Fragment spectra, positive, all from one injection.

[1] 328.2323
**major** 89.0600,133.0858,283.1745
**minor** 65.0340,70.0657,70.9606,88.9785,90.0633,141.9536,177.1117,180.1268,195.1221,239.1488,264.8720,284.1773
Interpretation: Losses from the precursor: C2H7N to 283.1745. [M+NH4]+ of C14H30O7; best candidate, uncertain: CCOCCOCCOCCOCCOCCOCCO. Retention 1.9 min.
Structure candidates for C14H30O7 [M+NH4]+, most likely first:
- CCOCCOCCOCCOCCOCCOCCO (0.61)
- other (0.39)

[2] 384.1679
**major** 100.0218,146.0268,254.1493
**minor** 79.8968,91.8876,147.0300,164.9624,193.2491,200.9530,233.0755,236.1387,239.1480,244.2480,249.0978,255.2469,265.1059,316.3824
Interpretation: Ion formula probably C15H30NO8S+. This scan alone may not settle the call. Retention 2.0 min.

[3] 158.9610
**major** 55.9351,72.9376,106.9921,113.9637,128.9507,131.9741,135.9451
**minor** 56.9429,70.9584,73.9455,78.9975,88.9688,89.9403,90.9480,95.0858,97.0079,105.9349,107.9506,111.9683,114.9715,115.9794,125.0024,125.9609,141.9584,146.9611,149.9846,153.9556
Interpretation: Likely inorganic or metal-containing ion. Retention 1.9 min.

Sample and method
Species: Homo sapiens
MS platform: Q Exactive
Study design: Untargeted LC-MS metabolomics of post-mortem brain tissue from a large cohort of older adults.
Material: brain tissue
Dataset: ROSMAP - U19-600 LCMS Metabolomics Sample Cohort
Tags: brain
